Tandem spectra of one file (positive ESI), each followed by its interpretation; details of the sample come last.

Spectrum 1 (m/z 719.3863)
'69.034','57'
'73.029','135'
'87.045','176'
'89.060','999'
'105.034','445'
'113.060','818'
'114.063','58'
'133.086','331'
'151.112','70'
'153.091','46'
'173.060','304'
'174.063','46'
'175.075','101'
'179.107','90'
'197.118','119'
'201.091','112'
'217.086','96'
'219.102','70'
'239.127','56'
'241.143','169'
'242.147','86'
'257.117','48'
Candidate ion formulas, none certain: C35H59O15+ 0.28. Small ions: 89.060 C4H9O2+, 87.045 C4H7O2+, 73.029 C3H5O2+. tR 579 s.

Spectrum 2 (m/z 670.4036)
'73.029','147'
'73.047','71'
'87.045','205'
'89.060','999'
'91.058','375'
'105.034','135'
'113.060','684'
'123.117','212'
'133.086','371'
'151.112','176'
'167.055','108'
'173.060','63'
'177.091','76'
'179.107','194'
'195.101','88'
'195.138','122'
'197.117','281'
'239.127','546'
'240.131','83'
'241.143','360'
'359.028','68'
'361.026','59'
Candidate ion formulas, none certain: C31H60NO14+ 0.25. Small ions: 89.060 C4H9O2+, 87.045 C4H7O2+, 73.029 C3H5O2+. tR 580 s.

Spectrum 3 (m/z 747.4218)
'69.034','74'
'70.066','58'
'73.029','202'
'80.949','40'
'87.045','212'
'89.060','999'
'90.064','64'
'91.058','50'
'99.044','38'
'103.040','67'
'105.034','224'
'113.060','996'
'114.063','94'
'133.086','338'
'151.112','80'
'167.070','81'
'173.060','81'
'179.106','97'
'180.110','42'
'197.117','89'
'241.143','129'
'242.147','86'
Small ions: 89.060 C4H9O2+, 87.045 C4H7O2+, 73.029 C3H5O2+, 70.066 C4H8N+. tR 582 s.

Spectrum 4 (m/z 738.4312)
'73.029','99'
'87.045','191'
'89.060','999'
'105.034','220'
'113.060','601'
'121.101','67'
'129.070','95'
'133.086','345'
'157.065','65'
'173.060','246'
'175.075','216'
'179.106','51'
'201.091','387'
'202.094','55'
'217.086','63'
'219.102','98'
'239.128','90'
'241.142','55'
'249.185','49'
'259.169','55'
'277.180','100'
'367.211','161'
Candidate ion formulas, none certain: C35H64NO15+ 0.08. Small ions: 89.060 C4H9O2+, 87.045 C4H7O2+, 73.029 C3H5O2+. tR 582 s.

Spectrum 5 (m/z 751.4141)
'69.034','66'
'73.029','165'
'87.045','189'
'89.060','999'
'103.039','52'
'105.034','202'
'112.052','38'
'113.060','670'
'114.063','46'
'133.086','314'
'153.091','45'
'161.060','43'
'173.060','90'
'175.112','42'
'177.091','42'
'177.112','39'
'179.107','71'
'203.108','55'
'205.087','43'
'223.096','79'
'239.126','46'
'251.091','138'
Candidate ion formulas, none certain: C36H63O16+ 0.15. Small ions: 103.039 C4H7O3+, 89.060 C4H9O2+, 87.045 C4H7O2+, 73.029 C3H5O2+. tR 584 s.

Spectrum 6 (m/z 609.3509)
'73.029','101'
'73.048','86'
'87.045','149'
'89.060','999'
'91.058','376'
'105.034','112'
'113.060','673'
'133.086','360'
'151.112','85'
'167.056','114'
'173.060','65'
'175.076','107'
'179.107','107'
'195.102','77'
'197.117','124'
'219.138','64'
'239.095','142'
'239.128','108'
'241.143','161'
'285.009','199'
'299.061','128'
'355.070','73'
Small ions: 89.060 C4H9O2+, 87.045 C4H7O2+, 73.029 C3H5O2+. tR 584 s.

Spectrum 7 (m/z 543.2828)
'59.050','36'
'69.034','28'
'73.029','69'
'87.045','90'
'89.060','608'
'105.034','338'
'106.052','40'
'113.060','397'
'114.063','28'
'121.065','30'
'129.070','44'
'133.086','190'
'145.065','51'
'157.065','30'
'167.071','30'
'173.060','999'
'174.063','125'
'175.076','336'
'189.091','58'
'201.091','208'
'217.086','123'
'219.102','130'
Small ions: 89.060 C4H9O2+, 87.045 C4H7O2+, 73.029 C3H5O2+. tR 586 s.

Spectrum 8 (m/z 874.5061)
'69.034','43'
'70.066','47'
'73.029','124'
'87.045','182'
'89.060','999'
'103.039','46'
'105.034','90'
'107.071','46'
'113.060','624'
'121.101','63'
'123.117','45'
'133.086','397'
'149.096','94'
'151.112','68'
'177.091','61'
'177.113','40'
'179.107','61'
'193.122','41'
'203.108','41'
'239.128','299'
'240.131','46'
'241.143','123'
Small ions: 89.060 C4H9O2+, 87.045 C4H7O2+, 73.029 C3H5O2+. tR 587 s.

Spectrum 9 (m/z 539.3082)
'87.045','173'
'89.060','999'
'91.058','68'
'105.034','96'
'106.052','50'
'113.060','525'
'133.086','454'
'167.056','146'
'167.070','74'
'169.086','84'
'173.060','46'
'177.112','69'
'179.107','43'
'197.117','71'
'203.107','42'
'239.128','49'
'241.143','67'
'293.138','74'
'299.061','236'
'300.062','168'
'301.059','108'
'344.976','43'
Small ions: 89.060 C4H9O2+, 87.045 C4H7O2+. tR 587 s.

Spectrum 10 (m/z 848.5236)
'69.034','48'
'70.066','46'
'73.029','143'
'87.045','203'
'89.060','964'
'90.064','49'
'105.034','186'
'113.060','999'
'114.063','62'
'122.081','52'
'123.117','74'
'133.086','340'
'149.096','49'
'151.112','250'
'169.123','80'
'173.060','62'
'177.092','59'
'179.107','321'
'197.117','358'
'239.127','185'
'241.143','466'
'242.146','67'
Small ions: 122.081 C4H12NO3+, 89.060 C4H9O2+, 87.045 C4H7O2+, 73.029 C3H5O2+. tR 587 s.

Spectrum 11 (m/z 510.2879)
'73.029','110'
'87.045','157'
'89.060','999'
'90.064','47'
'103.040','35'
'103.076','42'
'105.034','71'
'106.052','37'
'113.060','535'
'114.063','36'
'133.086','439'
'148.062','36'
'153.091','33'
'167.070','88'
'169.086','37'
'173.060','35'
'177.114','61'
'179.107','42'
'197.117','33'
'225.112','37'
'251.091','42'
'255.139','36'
Candidate ion formulas, none certain: C27H44NO6S+ 0.55; C23H44NO11+ 0.13; C30H40NO6+ 0.11. Under C27H44NO6S+: main product ions: 179.107 C11H15O2+, 167.070 C9H11O3+, 113.060 C6H9O2+, 105.034 C7H5O+, 103.076 C5H11O2+, 87.045 C4H7O2+, 73.029 C3H5O2+. tR 588 s.

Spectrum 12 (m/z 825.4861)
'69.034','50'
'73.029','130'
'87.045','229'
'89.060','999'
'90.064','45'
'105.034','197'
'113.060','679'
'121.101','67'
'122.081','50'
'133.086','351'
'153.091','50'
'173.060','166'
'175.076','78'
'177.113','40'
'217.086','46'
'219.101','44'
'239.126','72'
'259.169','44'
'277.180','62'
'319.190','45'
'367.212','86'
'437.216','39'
Small ions: 89.060 C4H9O2+, 87.045 C4H7O2+, 73.029 C3H5O2+. tR 588 s.

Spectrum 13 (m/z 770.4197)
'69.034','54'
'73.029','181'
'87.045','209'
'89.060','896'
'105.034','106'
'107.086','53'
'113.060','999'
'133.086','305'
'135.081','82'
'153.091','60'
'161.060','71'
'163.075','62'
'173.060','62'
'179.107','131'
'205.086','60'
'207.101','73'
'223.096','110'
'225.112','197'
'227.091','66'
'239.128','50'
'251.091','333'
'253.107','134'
Small ions: 89.060 C4H9O2+, 87.045 C4H7O2+, 73.029 C3H5O2+. tR 588 s.

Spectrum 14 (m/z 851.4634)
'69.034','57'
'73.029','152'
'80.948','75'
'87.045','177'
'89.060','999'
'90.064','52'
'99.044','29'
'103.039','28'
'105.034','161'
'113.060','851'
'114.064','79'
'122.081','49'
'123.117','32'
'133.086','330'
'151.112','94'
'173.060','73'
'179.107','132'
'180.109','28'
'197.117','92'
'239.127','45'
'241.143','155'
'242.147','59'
Small ions: 89.060 C4H9O2+, 87.045 C4H7O2+, 73.029 C3H5O2+. tR 589 s.

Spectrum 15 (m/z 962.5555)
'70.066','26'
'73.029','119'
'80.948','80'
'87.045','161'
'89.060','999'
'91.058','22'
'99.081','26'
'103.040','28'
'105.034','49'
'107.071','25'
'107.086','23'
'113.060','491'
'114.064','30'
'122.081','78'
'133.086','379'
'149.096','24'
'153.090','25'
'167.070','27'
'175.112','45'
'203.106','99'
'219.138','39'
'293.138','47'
Small ions: 122.081 C4H12NO3+, 89.060 C4H9O2+, 87.045 C4H7O2+, 73.029 C3H5O2+. tR 590 s.

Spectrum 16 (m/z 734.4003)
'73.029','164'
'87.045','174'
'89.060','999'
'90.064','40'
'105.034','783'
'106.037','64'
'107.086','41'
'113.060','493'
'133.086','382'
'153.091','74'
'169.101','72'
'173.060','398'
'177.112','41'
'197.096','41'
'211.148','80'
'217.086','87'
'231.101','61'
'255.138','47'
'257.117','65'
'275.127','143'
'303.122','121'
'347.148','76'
Small ions: 89.060 C4H9O2+, 87.045 C4H7O2+, 73.029 C3H5O2+. tR 590 s.

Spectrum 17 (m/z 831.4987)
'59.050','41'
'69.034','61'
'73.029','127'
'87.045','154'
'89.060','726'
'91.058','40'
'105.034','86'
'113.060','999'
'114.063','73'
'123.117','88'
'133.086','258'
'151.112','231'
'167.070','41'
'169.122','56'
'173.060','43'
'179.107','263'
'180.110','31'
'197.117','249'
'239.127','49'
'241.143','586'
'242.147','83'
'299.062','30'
Small ions: 89.060 C4H9O2+, 87.045 C4H7O2+, 73.029 C3H5O2+. tR 591 s.

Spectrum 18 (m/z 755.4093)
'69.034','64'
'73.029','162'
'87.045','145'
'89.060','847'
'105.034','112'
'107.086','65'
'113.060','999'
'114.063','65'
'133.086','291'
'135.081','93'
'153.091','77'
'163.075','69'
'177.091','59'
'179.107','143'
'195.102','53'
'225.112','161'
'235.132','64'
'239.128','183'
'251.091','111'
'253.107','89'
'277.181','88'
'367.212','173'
Candidate ion formulas, none certain: C35H63O17+ 0.14. Small ions: 89.060 C4H9O2+, 87.045 C4H7O2+, 73.029 C3H5O2+. tR 592 s.

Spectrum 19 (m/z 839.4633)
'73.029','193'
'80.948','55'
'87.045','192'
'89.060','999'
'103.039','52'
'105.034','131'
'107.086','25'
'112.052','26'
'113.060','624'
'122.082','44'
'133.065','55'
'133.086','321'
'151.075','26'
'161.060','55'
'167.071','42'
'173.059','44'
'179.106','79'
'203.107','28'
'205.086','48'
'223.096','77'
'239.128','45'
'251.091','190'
Small ions: 103.039 C4H7O3+, 89.060 C4H9O2+, 87.045 C4H7O2+, 73.029 C3H5O2+. tR 593 s.

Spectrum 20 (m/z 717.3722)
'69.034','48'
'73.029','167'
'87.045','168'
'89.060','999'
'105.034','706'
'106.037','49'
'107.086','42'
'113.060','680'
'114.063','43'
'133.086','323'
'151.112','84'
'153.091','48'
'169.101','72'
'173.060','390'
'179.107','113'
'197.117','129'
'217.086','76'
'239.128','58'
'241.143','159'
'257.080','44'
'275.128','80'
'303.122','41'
Candidate ion formulas, none certain: C35H57O15+ 0.18. Small ions: 89.060 C4H9O2+, 87.045 C4H7O2+, 73.029 C3H5O2+. tR 593 s.

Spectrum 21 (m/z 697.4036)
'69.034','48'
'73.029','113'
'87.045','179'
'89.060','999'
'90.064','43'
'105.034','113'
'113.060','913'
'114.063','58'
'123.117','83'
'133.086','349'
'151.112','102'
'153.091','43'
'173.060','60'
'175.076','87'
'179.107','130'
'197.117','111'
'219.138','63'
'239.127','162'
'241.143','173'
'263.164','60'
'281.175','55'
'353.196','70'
Candidate ion formulas, none certain: C33H61O15+ 0.11. Small ions: 89.060 C4H9O2+, 87.045 C4H7O2+, 73.029 C3H5O2+. tR 593 s.

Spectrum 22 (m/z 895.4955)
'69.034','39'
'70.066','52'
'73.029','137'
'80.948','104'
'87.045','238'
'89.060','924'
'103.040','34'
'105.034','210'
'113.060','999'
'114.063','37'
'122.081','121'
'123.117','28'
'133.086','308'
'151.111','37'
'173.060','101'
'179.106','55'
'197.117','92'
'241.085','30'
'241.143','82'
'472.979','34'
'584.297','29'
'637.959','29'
Small ions: 122.081 C4H12NO3+, 89.060 C4H9O2+, 87.045 C4H7O2+, 73.029 C3H5O2+, 70.066 C4H8N+. tR 594 s.

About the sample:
Organism or sample type: Theonella swinhoei
MS platform: Q Exactive
Strain: yellow chemotype
Dataset: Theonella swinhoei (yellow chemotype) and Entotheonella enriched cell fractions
